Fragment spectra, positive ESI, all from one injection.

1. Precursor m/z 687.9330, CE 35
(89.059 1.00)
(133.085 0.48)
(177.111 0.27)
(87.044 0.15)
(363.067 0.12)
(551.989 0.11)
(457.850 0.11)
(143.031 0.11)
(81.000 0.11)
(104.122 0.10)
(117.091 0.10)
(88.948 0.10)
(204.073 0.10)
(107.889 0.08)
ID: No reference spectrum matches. Formula: undetermined. The spectrum may be mixed. Observed at 5.1 min.

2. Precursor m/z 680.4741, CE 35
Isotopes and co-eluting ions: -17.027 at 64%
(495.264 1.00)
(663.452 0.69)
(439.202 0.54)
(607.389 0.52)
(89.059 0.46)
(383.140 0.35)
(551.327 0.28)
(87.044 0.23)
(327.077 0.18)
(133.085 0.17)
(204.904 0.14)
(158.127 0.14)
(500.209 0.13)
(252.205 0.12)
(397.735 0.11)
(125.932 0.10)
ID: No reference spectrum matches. Formula: undetermined. Observed at 5.0 min.

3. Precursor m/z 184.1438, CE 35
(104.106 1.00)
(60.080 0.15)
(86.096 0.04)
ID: Fragment formulas: 104.106 C5H14NO+, 86.096 C5H12N+, 60.080 C3H10N+. [M]+ of C9H18N3O; best candidate, uncertain: 2-(1H-imidazol-5-ylmethoxy)ethyl-trimethylazanium, C[N+](C)(C)CCOCc1cnc[nH]1. The spectrum may be mixed. Observed at 5.0 min.
Chance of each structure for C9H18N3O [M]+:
- 2-(1H-imidazol-5-ylmethoxy)ethyl-trimethylazanium, C[N+](C)(C)CCOCc1cnc[nH]1: 0.53
- not listed: 0.47

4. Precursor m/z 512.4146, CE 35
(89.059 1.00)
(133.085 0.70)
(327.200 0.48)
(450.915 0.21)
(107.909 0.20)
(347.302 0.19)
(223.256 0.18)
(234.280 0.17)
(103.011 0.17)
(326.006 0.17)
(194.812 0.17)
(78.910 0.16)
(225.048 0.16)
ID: Ion formula probably C26H58NO8+. The spectrum may be mixed. Observed at 5.3 min.
Chance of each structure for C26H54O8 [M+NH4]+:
- Dodecylheptaglycol, CCCCCCCCCCCCOCCOCCOCCOCCOCCOCCOCCO: 0.35
- not listed: 0.65

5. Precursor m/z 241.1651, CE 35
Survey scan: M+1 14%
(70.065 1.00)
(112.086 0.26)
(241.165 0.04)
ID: Ion formula probably C11H21N4O2+. Observed at 5.3 min.

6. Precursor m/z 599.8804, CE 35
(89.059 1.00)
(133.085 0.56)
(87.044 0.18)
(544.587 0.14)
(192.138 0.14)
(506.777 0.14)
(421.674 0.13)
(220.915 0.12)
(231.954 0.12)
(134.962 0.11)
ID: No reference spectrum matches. Formula: undetermined. The spectrum may be mixed. Observed at 5.1 min.

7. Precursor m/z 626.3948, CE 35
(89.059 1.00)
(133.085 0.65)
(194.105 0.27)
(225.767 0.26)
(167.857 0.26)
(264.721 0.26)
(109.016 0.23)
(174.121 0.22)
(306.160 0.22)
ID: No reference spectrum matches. Formula: undetermined. Observed at 5.6 min.

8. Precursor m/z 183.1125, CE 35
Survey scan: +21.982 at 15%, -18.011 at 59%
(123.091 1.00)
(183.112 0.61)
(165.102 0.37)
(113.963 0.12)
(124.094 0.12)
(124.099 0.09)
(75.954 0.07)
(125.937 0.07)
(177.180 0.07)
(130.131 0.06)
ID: Ion formula probably C9H15N2O2+. May be an in-source fragment. Observed at 5.4 min.

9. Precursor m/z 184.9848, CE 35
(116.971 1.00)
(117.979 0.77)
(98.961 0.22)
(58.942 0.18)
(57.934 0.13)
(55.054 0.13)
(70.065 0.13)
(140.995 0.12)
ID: Likely inorganic or metal-containing ion. Observed at 5.2 min.

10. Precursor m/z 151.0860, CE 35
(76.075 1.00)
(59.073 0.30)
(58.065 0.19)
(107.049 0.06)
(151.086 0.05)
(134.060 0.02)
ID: Assigned ions: 107.049 C7H7O+, 58.065 C3H8N+. Ion formula probably C8H11N2O+. The spectrum may be mixed. Observed at 5.3 min.

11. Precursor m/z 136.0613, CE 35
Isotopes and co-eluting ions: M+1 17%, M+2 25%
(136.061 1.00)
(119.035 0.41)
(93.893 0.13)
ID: Ion formula C5H6N5+; adduct and structure open. A better scan would help confirm this. Observed at 5.5 min.

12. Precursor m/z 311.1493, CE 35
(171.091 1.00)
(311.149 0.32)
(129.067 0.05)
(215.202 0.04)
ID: Ion formula probably C17H19N4O2+. Observed at 5.2 min.

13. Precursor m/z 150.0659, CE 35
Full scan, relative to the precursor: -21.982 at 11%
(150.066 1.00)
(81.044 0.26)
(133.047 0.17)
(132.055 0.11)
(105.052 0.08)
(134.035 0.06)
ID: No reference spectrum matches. Formula: undetermined. Precursor loses H2O to 132.055. Observed at 5.3 min.

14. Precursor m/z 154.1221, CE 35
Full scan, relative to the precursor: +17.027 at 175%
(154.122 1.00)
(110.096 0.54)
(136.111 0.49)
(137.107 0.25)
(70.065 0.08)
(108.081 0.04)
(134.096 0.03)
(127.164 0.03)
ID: C9H16NO+; most likely C9H15NO as [M+H]+. No structure assigned. Observed at 5.0 min.
Chance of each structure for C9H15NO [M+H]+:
- 2-pyrrolidin-1-ylcyclopentan-1-one, O=C1CCCC1N1CCCC1: 0.21
- not listed: 0.79

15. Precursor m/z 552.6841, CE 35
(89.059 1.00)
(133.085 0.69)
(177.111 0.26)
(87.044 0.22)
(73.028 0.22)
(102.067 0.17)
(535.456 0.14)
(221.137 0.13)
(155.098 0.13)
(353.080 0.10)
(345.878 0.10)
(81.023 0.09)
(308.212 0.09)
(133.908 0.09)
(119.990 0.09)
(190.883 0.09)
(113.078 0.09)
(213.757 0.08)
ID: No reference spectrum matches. Formula: undetermined. The spectrum may be mixed. Observed at 5.5 min.

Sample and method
Organism: Homo sapiens
Mass spectrometer: Obitrap ID-X Tribrid
Sample metadata: decomposition stage: Skeletonised; clinical group: deceased body donor; time: 219 days post-mortem; material: tibial bone; method: HILIC, positive ESI, metabolomics
Study: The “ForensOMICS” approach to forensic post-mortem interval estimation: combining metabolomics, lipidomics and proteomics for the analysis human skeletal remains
